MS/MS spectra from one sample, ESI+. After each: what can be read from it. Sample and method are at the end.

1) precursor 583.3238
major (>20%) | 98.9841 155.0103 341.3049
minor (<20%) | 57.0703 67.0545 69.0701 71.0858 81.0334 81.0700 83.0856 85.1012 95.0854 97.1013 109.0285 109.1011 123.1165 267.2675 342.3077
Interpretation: Assigned ions: 341.3049 C21H41O3+, 155.0103 C3H8O5P+, 98.9841 H4O4P+. Likely the lipid LPI 18:0 (C27H53O12P, [M+H-H2O]+). Estimated probability 0.85. Eluted at 428 s.

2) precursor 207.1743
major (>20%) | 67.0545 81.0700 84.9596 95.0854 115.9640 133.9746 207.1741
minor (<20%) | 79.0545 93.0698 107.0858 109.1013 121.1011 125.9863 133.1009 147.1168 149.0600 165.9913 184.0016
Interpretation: The ion is C14H23O+. A better scan would help confirm this. Eluted at 428 s.

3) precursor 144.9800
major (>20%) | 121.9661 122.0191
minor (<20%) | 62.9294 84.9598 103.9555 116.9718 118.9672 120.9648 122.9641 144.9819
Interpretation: Reads as inorganic or metal-containing ion. Estimated probability 0.80. Eluted at 429 s.

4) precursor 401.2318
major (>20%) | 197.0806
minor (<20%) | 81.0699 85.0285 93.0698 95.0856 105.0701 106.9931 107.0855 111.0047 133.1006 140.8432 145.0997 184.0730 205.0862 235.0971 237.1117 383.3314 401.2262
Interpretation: Fragments: 197.0806 C10H13O4+, 85.0285 C4H5O2+. Ion formula probably C24H33O5+. Estimated probability 0.77. Eluted at 429 s.

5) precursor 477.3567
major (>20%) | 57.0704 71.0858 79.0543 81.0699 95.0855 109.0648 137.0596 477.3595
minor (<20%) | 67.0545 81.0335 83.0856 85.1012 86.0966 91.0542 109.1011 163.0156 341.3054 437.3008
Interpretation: Small ions: 109.0648 C7H9O+, 95.0855 C7H11+, 85.1012 C6H13+, 81.0699 C6H9+, 81.0335 C5H5O+, 79.0543 C6H7+, 71.0858 C5H11+, 57.0704 C4H9+. No formula scored well. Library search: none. Eluted at 431 s.

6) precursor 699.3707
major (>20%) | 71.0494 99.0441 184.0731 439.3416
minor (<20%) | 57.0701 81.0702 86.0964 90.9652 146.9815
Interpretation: Small ions: 99.0441 C5H7O2+, 86.0964 C5H12N+, 81.0702 C6H9+, 71.0494 C4H7O+, 57.0701 C4H9+. No formula scored well. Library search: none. Eluted at 432 s.

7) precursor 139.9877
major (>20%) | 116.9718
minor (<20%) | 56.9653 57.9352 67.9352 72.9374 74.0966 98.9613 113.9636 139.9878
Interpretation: Reads as inorganic or metal-containing ion. Estimated probability 0.80. Eluted at 432 s.

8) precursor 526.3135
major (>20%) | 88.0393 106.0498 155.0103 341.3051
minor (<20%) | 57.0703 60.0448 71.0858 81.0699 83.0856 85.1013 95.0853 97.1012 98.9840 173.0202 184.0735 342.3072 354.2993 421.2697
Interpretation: Main product ions: 341.3051 C21H41O3+, 88.0393 C3H6NO2+. Tentatively the lipid LPS 18:0 (C24H48NO9P, [M+H]+). Estimated probability 0.69. Eluted at 436 s.

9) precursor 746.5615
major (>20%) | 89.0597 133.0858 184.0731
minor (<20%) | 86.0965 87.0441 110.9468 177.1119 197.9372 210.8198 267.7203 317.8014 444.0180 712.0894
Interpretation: Small ions: 133.0858 C6H13O3+, 89.0597 C4H9O2+, 87.0441 C4H7O2+. No formula scored well. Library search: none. Eluted at 436 s.

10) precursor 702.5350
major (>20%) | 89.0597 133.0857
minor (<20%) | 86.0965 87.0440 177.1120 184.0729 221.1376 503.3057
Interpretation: Main product ions: 133.0857 C6H13O3+, 89.0597 C4H9O2+. Likely formula C35H72O12 ([M+NH4]+, ion C35H76NO12+). Likely class: Organooxygen compounds. Estimated probability 0.85. Eluted at 437 s.
Ranked candidates for C35H72O12 [M+NH4]+: CCCCCCCCCCCCCOCCOCCOCCOCCOCCOCCOCCOCCOCCOCCOCCO, p=0.46; CC(C)CCCCCCCCCCOCCOCCOCCOCCOCCOCCOCCOCCOCCOCCOCCO, p=0.04; not listed, p=0.50

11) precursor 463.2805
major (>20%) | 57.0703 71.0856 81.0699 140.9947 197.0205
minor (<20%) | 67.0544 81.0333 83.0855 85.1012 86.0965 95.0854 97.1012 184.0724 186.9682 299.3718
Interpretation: Ion formula probably C23H44O7P+. This ion alone may not settle the call. Estimated probability 0.74. Eluted at 438 s.

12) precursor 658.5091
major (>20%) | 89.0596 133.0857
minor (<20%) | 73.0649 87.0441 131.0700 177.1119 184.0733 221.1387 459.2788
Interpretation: Peaks explained: 177.1119 C8H17O4+, 133.0857 C6H13O3+, 89.0596 C4H9O2+. Likely formula C33H68O11 ([M+NH4]+, ion C33H72NO11+). Likely class: Organooxygen compounds. Estimated probability 0.78. Eluted at 438 s.
Ranked candidates for C33H68O11 [M+NH4]+: C13-Alcohol-10-ethoxylate, CCCCCCCCCCCCCOCCOCCOCCOCCOCCOCCOCCOCCOCCOCCO, p=0.23; CCCCCCCCCCCC(C)OCCOCCOCCOCCOCCOCCOCCOCCOCCOCCO, p=0.20; CC(C)CCCCCCCCCCOCCOCCOCCOCCOCCOCCOCCOCCOCCOCCO, p=0.05; not listed, p=0.52

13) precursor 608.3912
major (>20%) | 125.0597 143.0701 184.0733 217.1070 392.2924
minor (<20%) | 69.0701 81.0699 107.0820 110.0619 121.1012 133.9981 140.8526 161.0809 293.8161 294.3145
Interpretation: Tentatively the lipid PC 22:1;O (C30H58NO9P, [M+H]+). A better scan would help confirm this. Estimated probability 0.74. Eluted at 439 s.

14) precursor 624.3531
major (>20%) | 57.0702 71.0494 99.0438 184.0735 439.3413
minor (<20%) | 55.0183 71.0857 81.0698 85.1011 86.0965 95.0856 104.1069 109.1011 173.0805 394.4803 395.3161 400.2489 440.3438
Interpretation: Peaks explained: 439.3413 C26H47O5+, 184.0735 C5H15NO4P+, 99.0438 C5H7O2+, 71.0857 C5H11+, 71.0494 C4H7O+, 57.0702 C4H9+. Tentatively the lipid PS 23:1;O (C29H54NO11P, [M+H]+). Estimated probability 0.72. Eluted at 440 s.

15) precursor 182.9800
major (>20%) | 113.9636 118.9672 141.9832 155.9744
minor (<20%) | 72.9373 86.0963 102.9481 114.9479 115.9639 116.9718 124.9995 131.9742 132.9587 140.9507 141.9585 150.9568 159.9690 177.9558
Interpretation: Reads as inorganic or metal-containing ion. Estimated probability 0.80. Eluted at 441 s.

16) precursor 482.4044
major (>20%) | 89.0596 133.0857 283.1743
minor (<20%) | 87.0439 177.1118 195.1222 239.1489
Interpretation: Likely formula C25H52O7 ([M+NH4]+, ion C25H56NO7+). Estimated probability 0.89. Eluted at 442 s.
Ranked candidates for C25H52O7 [M+NH4]+: CCCCCCCCCCCCCOCCOCCOCCOCCOCCOCCO, p=0.27; CCCCCCCCCCCC(C)OCCOCCOCCOCCOCCOCCO (in silico), p=0.08; not listed, p=0.65

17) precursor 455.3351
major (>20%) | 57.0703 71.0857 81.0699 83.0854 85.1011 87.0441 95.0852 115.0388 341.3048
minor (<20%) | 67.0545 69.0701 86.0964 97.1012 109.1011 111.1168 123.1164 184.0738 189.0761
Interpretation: Ranked ion formulas (unconfirmed): C26H47O6+, score 0.59. Top candidate: [M+H]+ of C26H46O6. If C26H47O6+: fragment formulas: 115.0388 C5H7O3+, 87.0441 C4H7O2+, 57.0703 C4H9+. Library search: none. Eluted at 442 s.

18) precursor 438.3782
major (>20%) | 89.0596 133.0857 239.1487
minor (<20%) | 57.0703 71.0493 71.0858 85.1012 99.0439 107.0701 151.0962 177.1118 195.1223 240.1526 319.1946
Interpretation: Assigned ions: 239.1487 C10H23O6+, 99.0439 C5H7O2+, 71.0493 C4H7O+. Likely formula C23H48O6 ([M+NH4]+, ion C23H52NO6+). Likely class: Organooxygen compounds. Estimated probability 0.90. Eluted at 444 s.
Ranked candidates for C23H48O6 [M+NH4]+: 2-[2-[2-[2-(2-tridecoxyethoxy)ethoxy]ethoxy]ethoxy]ethanol, CCCCCCCCCCCCCOCCOCCOCCOCCOCCO, p=0.13; CCCCCCCCCCCC(C)OCCOCCOCCOCCOCCO (in silico), p=0.08; CCCCCCCC(CCCCC)OCCOCCOCCOCCOCCO, p=0.03; not listed, p=0.76

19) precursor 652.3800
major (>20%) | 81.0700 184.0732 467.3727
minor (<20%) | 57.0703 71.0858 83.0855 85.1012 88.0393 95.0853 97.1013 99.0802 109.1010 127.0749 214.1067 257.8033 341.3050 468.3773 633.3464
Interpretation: Assigned ions: 467.3727 C28H51O5+, 81.0700 C6H9+. Tentatively the lipid PS 25:1;O (C31H58NO11P, [M+H]+). Estimated probability 0.86. Eluted at 445 s.

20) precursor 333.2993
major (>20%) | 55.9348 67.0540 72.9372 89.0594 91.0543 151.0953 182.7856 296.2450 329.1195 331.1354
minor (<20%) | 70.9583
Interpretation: Fragment formulas: 91.0543 C7H7+, 67.0540 C5H7+. Ion formula probably C19H41O4+. Eluted at 448 s.

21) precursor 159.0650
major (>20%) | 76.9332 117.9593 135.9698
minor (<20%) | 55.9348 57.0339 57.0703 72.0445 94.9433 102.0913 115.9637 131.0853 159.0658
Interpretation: Reads as inorganic or metal-containing ion. A better scan would help confirm this. Estimated probability 0.78. Eluted at 449 s.

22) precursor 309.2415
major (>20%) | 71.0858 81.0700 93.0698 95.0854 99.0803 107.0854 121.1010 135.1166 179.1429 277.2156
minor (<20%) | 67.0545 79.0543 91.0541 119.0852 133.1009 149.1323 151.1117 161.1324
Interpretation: Neutral losses: CH4O to 277.2156. Assigned ions: 179.1429 C12H19O+, 71.0858 C5H11+. Tentatively the lipid FA 18:3;O methyl ester (C19H32O3, [M+H]+). Estimated probability 0.65. Eluted at 450 s.

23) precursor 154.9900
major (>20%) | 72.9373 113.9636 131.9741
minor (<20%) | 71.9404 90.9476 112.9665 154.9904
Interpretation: Reads as inorganic or metal-containing ion. Estimated probability 0.80. Eluted at 450 s.

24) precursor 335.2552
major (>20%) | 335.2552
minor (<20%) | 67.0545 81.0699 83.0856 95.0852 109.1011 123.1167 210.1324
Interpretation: Ion formula probably C19H36NaO3+. Estimated probability 0.64. Eluted at 451 s.

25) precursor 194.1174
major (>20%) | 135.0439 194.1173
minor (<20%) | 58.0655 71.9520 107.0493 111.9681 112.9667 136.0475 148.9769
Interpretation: Neutral losses: C3H9N to 135.0439. Fragments: 135.0439 C8H7O2+, 107.0493 C7H7O+, 58.0655 C3H8N+. [M]+ of C11H16NO2; best candidate, uncertain: (4-carboxyphenyl)methyl-trimethylazanium, C[N+](C)(C)Cc1ccc(C(=O)O)cc1. Estimated probability 0.58. Eluted at 454 s.
Ranked candidates for C11H16NO2 [M]+: (4-carboxyphenyl)methyl-trimethylazanium, C[N+](C)(C)Cc1ccc(C(=O)O)cc1, p=0.58; (3-carboxyphenyl)methyl-trimethylazanium, C[N+](C)(C)Cc1cccc(C(=O)O)c1, p=0.06; not listed, p=0.36

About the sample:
Sample origin: Mus musculus
Acquired on: Q Exactive
Preparation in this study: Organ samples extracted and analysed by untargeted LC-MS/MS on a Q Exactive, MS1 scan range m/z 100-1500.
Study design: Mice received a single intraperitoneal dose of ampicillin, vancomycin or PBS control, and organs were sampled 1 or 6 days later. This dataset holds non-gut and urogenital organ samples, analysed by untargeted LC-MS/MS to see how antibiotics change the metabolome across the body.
Material: thymus
Sex: female
Title: ABX 3D Mouse Plates 22-28
Tags: 3DMouse
